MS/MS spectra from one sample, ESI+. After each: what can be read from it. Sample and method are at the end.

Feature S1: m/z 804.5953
mz 84.0154 intens 1
mz 97.0252 intens 1 C3H6NaO2+
mz 156.0375 intens 1
mz 185.0430 intens 1 C8H9O5+
mz 202.0447 intens 2
mz 376.3164 intens 3 C22H43NNaO2+
mz 377.3188 intens 1
mz 494.3073 intens 2
mz 495.3056 intens 1
mz 608.4052 intens 1
mz 609.4272 intens 1
mz 625.5312 intens 1
mz 642.5408 intens 1 C39H73NNaO4+
mz 643.5461 intens 1 C38H75O7+
mz 804.5942 intens 100 C45H83NNaO9+ precursor
Tentatively the lipid HexCer 39:3;O3 (C45H83NO9, [M+Na]+). RT 660 s.

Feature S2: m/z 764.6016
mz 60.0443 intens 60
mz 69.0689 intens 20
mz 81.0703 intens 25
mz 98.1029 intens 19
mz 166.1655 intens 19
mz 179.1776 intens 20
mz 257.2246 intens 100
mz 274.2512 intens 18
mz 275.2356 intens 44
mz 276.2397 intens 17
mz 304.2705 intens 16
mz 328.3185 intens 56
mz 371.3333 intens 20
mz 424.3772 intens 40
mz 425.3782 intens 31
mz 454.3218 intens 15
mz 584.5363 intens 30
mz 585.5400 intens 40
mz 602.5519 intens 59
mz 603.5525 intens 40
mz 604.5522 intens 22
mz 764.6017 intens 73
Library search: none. No formula scored well. Mass differences fit C6H12O6 to 584.5363. Fragments with one fitting formula: 81.0703 C6H9+, 69.0689 C5H9+, 60.0443 C2H6NO+. RT 660 s.

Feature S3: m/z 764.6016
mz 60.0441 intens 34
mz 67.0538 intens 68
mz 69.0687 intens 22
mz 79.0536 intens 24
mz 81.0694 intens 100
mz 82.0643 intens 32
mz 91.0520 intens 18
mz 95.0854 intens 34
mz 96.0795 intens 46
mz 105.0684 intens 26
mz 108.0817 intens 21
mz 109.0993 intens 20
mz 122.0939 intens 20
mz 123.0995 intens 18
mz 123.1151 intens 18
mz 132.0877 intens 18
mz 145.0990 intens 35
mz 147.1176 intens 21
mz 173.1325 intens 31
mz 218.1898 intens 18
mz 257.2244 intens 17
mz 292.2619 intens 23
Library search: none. No formula scored well. Fragments with one fitting formula: 173.1325 C13H17+, 95.0854 C7H11+, 82.0643 C5H8N+, 81.0694 C6H9+, 79.0536 C6H7+, 69.0687 C5H9+, 67.0538 C5H7+, 60.0441 C2H6NO+. RT 660 s.

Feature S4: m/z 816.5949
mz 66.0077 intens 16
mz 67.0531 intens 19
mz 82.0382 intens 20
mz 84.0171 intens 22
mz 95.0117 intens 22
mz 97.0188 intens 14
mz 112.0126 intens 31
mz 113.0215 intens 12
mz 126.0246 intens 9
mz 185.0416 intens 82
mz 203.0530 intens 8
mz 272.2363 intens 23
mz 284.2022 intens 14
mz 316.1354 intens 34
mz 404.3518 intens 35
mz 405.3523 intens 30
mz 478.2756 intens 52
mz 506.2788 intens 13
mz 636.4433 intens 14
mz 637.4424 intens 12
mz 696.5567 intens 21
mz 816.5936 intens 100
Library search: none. No formula scored well. Fragments with one fitting formula: 95.0117 C5H3O2+, 67.0531 C5H7+. RT 661 s.

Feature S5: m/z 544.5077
mz 55.0548 intens 14 C4H7+
mz 57.0696 intens 15 C4H9+
mz 60.0443 intens 77
mz 67.0546 intens 23 C5H7+
mz 69.0695 intens 41 C5H9+
mz 81.0688 intens 100 C6H9+
mz 91.0542 intens 22 C7H7+
mz 93.0692 intens 38 C7H9+
mz 95.0851 intens 59 C7H11+
mz 102.0902 intens 15
mz 105.0694 intens 43 C8H9+
mz 119.0845 intens 30 C9H11+
mz 131.0846 intens 45 C10H11+
mz 135.1160 intens 14 C10H15+
mz 145.0999 intens 36 C11H13+
mz 159.1164 intens 19 C12H15+
mz 257.2246 intens 20 C19H29+
mz 270.2785 intens 62 C17H36NO+
mz 274.2517 intens 30 C19H32N+
mz 274.2692 intens 14
mz 275.2347 intens 13 C19H31O+
mz 275.2545 intens 18
Ion formula probably C36H66NO2+. This scan alone may not settle the call. RT 662 s.

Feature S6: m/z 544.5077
mz 55.0548 intens 14 C4H7+
mz 60.0451 intens 45
mz 69.0699 intens 14 C5H9+
mz 81.0689 intens 43 C6H9+
mz 83.0853 intens 28 C6H11+
mz 94.0645 intens 17
mz 105.0694 intens 28 C8H9+
mz 109.1004 intens 20 C8H13+
mz 133.0996 intens 35
mz 163.1460 intens 13
mz 173.1321 intens 17 C13H17+
mz 201.1638 intens 21 C15H21+
mz 257.2250 intens 100 C19H29+
mz 258.2294 intens 28
mz 270.2772 intens 79 C17H36NO+
mz 274.2534 intens 39 C19H32N+
mz 275.2403 intens 80
mz 292.2616 intens 39 C19H34NO+
mz 366.3359 intens 32 C23H44NO2+
mz 388.3500 intens 14
mz 526.4938 intens 17 C36H64NO+ (H2O lost)
mz 544.5088 intens 88 C36H66NO2+ precursor
Ion formula probably C36H66NO2+. This scan alone may not settle the call. RT 662 s.

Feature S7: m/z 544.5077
mz 55.0544 intens 44 C4H7+
mz 60.0437 intens 20
mz 67.0538 intens 52 C5H7+
mz 69.0705 intens 33 C5H9+
mz 79.0540 intens 35 C6H7+
mz 81.0689 intens 100 C6H9+
mz 85.1002 intens 15 C6H13+
mz 88.0749 intens 14
mz 91.0541 intens 16 C7H7+
mz 93.0698 intens 26 C7H9+
mz 95.0851 intens 42 C7H11+
mz 102.0916 intens 8
mz 105.0692 intens 12 C8H9+
mz 107.0862 intens 10
mz 109.1003 intens 15 C8H13+
mz 117.0702 intens 18 C9H9+
mz 119.0850 intens 19 C9H11+
mz 120.0865 intens 8
mz 121.0998 intens 11 C9H13+
mz 131.0833 intens 11
mz 144.0921 intens 8
mz 146.1040 intens 17
Ion formula probably C36H66NO2+. This scan alone may not settle the call. RT 662 s.
Chance of each structure for C36H62O2 [M+NH4]+: Cholesteryl nonanoate, CCCCCCCCC(=O)OC1CCC2(C)C(=CCC3C2CCC2(C)C(C(C)CCCC(C)C)CCC32)C1: 16%; other: 84%

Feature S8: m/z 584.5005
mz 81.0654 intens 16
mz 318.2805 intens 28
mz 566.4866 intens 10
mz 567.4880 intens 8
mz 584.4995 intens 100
Ion formula probably C36H67NNaO3+. This ion alone may not settle the call. RT 663 s.

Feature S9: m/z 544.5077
mz 60.0446 intens 98 C2H6NO+
mz 81.0706 intens 41
mz 85.1005 intens 33 C6H13+
mz 95.0847 intens 54 C7H11+
mz 96.0799 intens 34 C6H10N+
mz 105.0681 intens 24
mz 107.0844 intens 30 C8H11+
mz 145.1008 intens 36 C11H13+
mz 159.1154 intens 43 C12H15+
mz 160.1205 intens 23
mz 161.1309 intens 33 C12H17+
mz 179.1768 intens 45
mz 201.1647 intens 24
mz 257.2253 intens 41 C19H29+
mz 270.2790 intens 83 C17H36NO+
mz 274.2524 intens 82 C19H32N+
mz 275.2390 intens 63
mz 276.2396 intens 22
mz 292.2628 intens 100 C19H34NO+
mz 404.3599 intens 24
mz 526.4962 intens 66 C36H64NO+ (H2O lost)
mz 544.5073 intens 100 C36H66NO2+ precursor
Ion formula probably C36H66NO2+. This scan alone may not settle the call. RT 664 s.

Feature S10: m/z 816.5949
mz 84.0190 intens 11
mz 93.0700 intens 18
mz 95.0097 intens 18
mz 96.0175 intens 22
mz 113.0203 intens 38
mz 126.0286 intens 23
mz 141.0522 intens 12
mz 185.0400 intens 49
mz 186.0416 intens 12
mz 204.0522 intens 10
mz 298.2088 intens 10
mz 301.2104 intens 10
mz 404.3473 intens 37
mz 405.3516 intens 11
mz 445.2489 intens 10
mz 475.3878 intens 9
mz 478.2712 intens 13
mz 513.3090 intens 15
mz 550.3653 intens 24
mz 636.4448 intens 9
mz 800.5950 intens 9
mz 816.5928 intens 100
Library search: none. No formula scored well. Fragments with one fitting formula: 93.0700 C7H9+. RT 664 s.

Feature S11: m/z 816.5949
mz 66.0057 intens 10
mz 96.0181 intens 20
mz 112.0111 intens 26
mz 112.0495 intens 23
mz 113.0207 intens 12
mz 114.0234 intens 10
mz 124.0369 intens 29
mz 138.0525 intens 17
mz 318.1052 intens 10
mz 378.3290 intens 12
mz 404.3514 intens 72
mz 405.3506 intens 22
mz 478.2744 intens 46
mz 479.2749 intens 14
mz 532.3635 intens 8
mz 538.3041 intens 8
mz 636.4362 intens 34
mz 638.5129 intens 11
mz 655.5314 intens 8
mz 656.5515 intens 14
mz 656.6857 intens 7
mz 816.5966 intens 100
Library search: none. No formula scored well. Fragments with one fitting formula: 112.0495 C4H6N3O+, 96.0181 C3H2N3O+. RT 665 s.

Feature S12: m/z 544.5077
mz 57.0697 intens 31 C4H9+
mz 60.0447 intens 58 C2H6NO+
mz 67.0536 intens 34 C5H7+
mz 69.0712 intens 24
mz 71.0847 intens 28 C5H11+
mz 81.0695 intens 100 C6H9+
mz 83.0863 intens 16
mz 95.0863 intens 47
mz 97.0645 intens 25 C6H9O+
mz 98.0583 intens 23
mz 110.0598 intens 35 C6H8NO+
mz 111.1183 intens 19
mz 119.0848 intens 27 C9H11+
mz 123.1164 intens 56 C9H15+
mz 145.1005 intens 26 C11H13+
mz 162.1287 intens 19
mz 187.1483 intens 16 C14H19+
mz 201.1632 intens 20 C15H21+
mz 204.1816 intens 24
mz 256.2647 intens 21
mz 274.2514 intens 27 C19H32N+
mz 306.2737 intens 21
Tentatively the lipid Cer 36:3;O2 (C36H67NO3, [M+H-H2O]+). This scan alone may not settle the call. RT 666 s.

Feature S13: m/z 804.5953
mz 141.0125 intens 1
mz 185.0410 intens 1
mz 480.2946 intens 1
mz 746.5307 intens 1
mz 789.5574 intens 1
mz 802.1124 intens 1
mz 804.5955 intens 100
Ion formula probably C45H83NNaO9+. This ion alone may not settle the call. RT 667 s.

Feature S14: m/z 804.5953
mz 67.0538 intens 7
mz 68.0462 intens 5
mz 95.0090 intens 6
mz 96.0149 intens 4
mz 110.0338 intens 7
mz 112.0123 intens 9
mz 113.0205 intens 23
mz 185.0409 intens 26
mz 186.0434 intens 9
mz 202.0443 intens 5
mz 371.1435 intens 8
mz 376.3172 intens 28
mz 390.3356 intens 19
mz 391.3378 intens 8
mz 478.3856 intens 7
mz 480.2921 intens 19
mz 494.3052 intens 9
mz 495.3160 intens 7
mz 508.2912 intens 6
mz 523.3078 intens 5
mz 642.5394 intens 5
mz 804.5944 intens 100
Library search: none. No formula scored well. Mass differences fit C6H10O5 to 642.5394. Fragments with one fitting formula: 110.0338 C4H4N3O+, 67.0538 C5H7+. RT 667 s.

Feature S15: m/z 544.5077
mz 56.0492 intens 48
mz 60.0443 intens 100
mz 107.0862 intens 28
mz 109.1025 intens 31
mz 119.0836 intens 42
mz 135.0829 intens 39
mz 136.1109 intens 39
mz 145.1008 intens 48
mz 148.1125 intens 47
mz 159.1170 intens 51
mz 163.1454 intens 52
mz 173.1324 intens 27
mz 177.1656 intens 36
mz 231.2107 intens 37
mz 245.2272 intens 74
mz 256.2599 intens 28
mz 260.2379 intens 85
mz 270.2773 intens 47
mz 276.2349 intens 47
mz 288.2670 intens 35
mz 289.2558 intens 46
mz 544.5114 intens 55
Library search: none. No formula scored well. Fragments with one fitting formula: 173.1324 C13H17+, 159.1170 C12H15+, 145.1008 C11H13+, 136.1109 C9H14N+, 60.0443 C2H6NO+, 56.0492 C3H6N+. RT 667 s.

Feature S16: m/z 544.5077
mz 55.0533 intens 20 C4H7+
mz 57.0700 intens 64 C4H9+
mz 60.0424 intens 43
mz 67.0543 intens 83 C5H7+
mz 79.0535 intens 100 C6H7+
mz 81.0698 intens 52 C6H9+
mz 82.0653 intens 41
mz 83.0843 intens 41 C6H11+
mz 91.0523 intens 96
mz 93.0704 intens 33 C7H9+
mz 94.0647 intens 22
mz 95.0854 intens 44 C7H11+
mz 97.1013 intens 16 C7H13+
mz 119.0846 intens 28 C9H11+
mz 120.0805 intens 32
mz 131.0864 intens 61
mz 134.1046 intens 21
mz 135.1162 intens 24 C10H15+
mz 147.0962 intens 41
mz 160.1171 intens 19
mz 231.2110 intens 27 C17H27+
mz 256.2633 intens 17 C16H34NO+
Ion formula probably C36H66NO2+. RT 667 s.

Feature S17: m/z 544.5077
mz 55.0552 intens 37
mz 57.0695 intens 29 C4H9+
mz 60.0441 intens 70 C2H6NO+
mz 69.0686 intens 33
mz 70.0632 intens 26
mz 79.0537 intens 19 C6H7+
mz 81.0699 intens 100 C6H9+
mz 91.0543 intens 41 C7H7+
mz 94.0651 intens 34 C6H8N+
mz 95.0843 intens 51 C7H11+
mz 97.0833 intens 16
mz 105.0721 intens 22
mz 109.1045 intens 20
mz 149.1137 intens 19
mz 150.1259 intens 19
mz 162.1363 intens 16
mz 173.1309 intens 22 C13H17+
mz 178.1567 intens 22
mz 260.2354 intens 32 C18H30N+
mz 270.2775 intens 47 C17H36NO+
mz 275.2552 intens 22
mz 288.2661 intens 20 C20H34N+
Tentatively the lipid Cer 36:3;O2 (C36H67NO3, [M+H-H2O]+). This scan alone may not settle the call. RT 668 s.

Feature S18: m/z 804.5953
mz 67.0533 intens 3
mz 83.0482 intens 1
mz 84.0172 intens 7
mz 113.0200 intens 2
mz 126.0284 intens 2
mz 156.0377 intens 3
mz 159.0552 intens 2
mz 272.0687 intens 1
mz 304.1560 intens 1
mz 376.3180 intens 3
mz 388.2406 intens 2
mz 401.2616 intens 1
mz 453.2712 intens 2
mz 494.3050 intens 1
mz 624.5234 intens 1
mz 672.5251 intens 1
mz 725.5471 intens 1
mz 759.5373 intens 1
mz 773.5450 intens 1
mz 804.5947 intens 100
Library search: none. No formula scored well. Mass differences fit C2H7N to 759.5373. Fragments with one fitting formula: 67.0533 C5H7+. RT 669 s.

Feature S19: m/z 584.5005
mz 67.0550 intens 46 C5H7+
mz 81.0691 intens 100 C6H9+
mz 94.0258 intens 100 C3H5NNaO+
mz 134.0556 intens 42
mz 176.1056 intens 44 C11H14NO+
mz 274.2531 intens 42 C19H32N+
mz 319.2766 intens 49
mz 334.2816 intens 7
mz 349.2880 intens 25
mz 374.2967 intens 86
mz 584.5081 intens 47
Tentatively the lipid Cer 36:3;O2 (C36H67NO3, [M+Na]+). This ion alone may not settle the call. RT 669 s.

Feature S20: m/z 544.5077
mz 51.0219 intens 19 C4H3+
mz 58.0711 intens 10
mz 60.0440 intens 64
mz 67.0532 intens 9 C5H7+
mz 69.0703 intens 19 C5H9+
mz 80.0549 intens 8
mz 81.0560 intens 18
mz 81.0692 intens 100 C6H9+
mz 88.0750 intens 9
mz 91.0554 intens 9
mz 92.0570 intens 12
mz 93.0697 intens 12 C7H9+
mz 95.0840 intens 44
mz 96.0802 intens 13
mz 102.0896 intens 12
mz 105.0698 intens 50 C8H9+
mz 131.0833 intens 33
mz 133.1000 intens 40 C10H13+
mz 134.1048 intens 18
mz 145.1010 intens 36 C11H13+
mz 160.1224 intens 9
mz 187.1453 intens 10
Ion formula probably C36H66NO2+. This scan alone may not settle the call. RT 670 s.

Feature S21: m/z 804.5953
mz 95.0112 intens 1
mz 157.0496 intens 1 C7H9O4+
mz 291.1531 intens 2
mz 297.2197 intens 2 C21H29O+
mz 452.4062 intens 1
mz 642.5415 intens 1 C39H73NNaO4+
mz 645.5699 intens 1 C41H75NO4+•
mz 697.5529 intens 1 C39H78NaO8+
mz 804.5933 intens 100 C45H83NNaO9+ precursor
Ion formula probably C45H83NNaO9+. RT 670 s.

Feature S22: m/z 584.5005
mz 176.1033 intens 4 C9H15NNaO+
mz 247.1317 intens 1
mz 410.3619 intens 2 C25H48NO3+
mz 517.6007 intens 1
mz 584.5002 intens 100 C36H67NNaO3+ precursor
Tentatively the lipid Cer 36:3;O2 (C36H67NO3, [M+Na]+). This ion alone may not settle the call. RT 671 s.

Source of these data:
Source: Tunicata
MS platform: 6545 Q-TOF LC/MS
Study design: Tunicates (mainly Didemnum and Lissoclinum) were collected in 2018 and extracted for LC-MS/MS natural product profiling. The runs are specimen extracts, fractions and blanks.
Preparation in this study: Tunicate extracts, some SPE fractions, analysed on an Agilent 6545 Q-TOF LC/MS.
Material: tunicate
Method: Agilent 6545 Q-TOF LC/MS
Study: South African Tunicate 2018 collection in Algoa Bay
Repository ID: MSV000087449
